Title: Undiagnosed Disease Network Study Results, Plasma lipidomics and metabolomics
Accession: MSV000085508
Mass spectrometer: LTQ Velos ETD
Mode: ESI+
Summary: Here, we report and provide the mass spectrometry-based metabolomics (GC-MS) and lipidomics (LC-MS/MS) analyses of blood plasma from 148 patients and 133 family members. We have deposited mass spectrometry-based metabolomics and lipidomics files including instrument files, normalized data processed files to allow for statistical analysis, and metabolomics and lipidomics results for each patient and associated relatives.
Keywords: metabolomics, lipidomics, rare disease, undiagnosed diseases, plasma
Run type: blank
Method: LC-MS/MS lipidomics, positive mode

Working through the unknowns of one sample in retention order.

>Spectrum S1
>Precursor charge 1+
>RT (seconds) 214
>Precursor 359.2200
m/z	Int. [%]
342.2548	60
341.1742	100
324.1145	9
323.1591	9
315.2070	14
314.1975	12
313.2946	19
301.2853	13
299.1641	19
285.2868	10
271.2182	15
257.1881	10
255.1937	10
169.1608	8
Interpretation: Best ion formula, uncertain: C20H32NaO4+. Some main peaks are unassigned, so the spectrum may be mixed.

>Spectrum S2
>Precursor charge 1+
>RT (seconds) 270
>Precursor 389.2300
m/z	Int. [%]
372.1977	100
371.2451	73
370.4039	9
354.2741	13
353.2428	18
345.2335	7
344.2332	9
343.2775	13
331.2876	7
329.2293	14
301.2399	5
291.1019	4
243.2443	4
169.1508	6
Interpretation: Best ion formula, uncertain: C21H34NaO5+. A better scan would help confirm this.

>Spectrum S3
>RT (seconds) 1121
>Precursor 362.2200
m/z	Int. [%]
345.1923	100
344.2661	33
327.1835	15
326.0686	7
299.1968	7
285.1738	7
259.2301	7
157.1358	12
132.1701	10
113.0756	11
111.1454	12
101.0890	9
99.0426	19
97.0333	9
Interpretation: Neutral losses: NH3 to 345.1923, H2O + NH3 to 327.1835. Formula: undetermined. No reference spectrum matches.

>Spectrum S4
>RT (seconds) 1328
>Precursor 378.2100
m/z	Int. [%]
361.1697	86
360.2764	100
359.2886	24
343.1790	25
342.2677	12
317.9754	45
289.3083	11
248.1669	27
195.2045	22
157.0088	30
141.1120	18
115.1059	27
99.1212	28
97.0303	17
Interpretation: Formula: undetermined. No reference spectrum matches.

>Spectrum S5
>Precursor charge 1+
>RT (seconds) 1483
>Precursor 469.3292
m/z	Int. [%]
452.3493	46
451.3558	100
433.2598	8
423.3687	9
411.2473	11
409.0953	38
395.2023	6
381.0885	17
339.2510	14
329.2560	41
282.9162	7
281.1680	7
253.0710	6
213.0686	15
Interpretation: Best ion formula, uncertain: C28H46NaO4+. Another ion of the same compound would help confirm this.

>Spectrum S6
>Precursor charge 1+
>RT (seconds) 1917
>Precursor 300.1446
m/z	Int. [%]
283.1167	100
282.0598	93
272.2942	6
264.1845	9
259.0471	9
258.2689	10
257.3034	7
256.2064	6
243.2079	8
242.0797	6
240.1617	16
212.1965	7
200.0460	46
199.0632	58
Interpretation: Best ion formula, uncertain: C14H22NO6+.

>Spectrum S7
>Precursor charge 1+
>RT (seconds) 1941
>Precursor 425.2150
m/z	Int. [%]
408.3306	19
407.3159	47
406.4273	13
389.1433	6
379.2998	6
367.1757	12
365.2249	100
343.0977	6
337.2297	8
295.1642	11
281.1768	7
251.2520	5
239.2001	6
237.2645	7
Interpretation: Best ion formula, uncertain: C20H34NaO8+.
